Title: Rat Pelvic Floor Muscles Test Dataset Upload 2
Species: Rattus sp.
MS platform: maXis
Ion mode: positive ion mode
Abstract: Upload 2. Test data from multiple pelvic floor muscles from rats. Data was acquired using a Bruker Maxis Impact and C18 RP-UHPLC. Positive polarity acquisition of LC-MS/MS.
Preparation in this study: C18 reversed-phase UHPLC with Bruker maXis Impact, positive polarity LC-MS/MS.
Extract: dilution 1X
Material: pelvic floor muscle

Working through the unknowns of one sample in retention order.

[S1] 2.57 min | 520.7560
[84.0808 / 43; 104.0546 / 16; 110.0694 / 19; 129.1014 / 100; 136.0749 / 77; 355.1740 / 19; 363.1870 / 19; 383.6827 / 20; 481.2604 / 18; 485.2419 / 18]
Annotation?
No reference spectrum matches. No formula scored well. By mass alone: 84.0808 C5H10N+. Commonly read as 84.0808 (lysine or pipecolate immonium), though other structures fit.

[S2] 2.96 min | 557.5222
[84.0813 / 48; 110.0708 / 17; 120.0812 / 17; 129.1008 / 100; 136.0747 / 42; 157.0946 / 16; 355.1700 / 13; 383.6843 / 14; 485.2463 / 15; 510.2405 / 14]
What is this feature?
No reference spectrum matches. Tentative formulas, best first: C33H69N2O4+ (58% of fragment height). Under C33H69N2O4+: fragments: 157.0946 C7H13N2O2+, 136.0747 C8H10NO+, 84.0813 C5H10N+.

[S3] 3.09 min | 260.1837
[85.0283 / 100 = C4H5O2+; 109.0630 / 5 = C7H9O+; 109.0997 / 5 = C8H13+; 123.0773 / 10; 144.0999 / 15 = C7H14NO2+; 260.1834 / 20 = C13H26NO4+ (precursor)]
Identity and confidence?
Tentative composition C13H26NO4+. Class: Fatty Acyls.

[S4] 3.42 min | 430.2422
[102.0910 / 11 = C5H12NO+; 115.0397 / 14; 123.1151 / 9 = C9H15+; 159.0627 / 42 = C7H11O4+ from *CCOC(=O)CCC(=O)OC; 176.0883 / 7; 195.0864 / 15 = C7H15O6+; 216.1205 / 100 = C10H18NO4+; 217.1253 / 13; 242.1383 / 9 = C12H20NO4+; 430.2391 / 8 = C21H36NO8+ (precursor)]
What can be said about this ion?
Likely COC(=O)CCC(=O)OCCN1C(C)(C)CC(OC(=O)CCC(=O)OC)CC1(C)C (C21H35NO8, [M+H]+). Class: Carboxylic acids and derivatives.
Chance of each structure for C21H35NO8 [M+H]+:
  COC(=O)CCC(=O)OCCN1C(C)(C)CC(OC(=O)CCC(=O)OC)CC1(C)C: 77%
  none of these: 23%

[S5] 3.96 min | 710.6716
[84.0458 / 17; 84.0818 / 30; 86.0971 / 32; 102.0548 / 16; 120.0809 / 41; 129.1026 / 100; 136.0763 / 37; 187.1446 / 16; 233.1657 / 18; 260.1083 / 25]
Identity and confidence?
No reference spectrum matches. No formula scored well. By mass alone: 102.0548 C4H8NO2+, 86.0971 C5H12N+. Commonly read as 86.0971 (leucine or isoleucine immonium), though other structures fit.

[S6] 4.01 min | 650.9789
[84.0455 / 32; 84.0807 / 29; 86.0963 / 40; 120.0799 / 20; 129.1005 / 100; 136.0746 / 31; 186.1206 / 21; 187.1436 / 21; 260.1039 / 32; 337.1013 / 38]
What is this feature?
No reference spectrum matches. No formula scored well. By mass alone: 86.0963 C5H12N+, 84.0807 C5H10N+. Commonly read as 86.0963 (leucine or isoleucine immonium), 84.0807 (lysine or pipecolate immonium), though other structures fit.

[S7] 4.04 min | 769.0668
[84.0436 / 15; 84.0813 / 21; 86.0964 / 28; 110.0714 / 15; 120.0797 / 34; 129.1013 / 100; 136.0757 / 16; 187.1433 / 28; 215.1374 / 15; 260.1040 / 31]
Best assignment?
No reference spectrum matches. No formula scored well. By mass alone: 136.0757 C8H10NO+, 86.0964 C5H12N+, 84.0813 C5H10N+, 84.0436 C4H6NO+. Commonly read as 136.0757 (tyrosine immonium), 86.0964 (leucine or isoleucine immonium), 84.0813 (lysine or pipecolate immonium), though other structures fit.

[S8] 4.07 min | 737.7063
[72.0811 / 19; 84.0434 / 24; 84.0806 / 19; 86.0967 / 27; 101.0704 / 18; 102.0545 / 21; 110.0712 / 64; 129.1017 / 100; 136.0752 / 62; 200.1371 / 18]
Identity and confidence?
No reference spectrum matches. Tentative formulas, best first: C46H93N2O4+ (88% of fragment height). By mass alone: 102.0545 C4H8NO2+, 101.0704 C4H9N2O+, 86.0967 C5H12N+, 84.0806 C5H10N+, 84.0434 C4H6NO+, 72.0811 C4H10N+. Commonly read as 86.0967 (leucine or isoleucine immonium), 84.0806 (lysine or pipecolate immonium), 84.0434 (glutamate or glutamine fragment), though other structures fit.
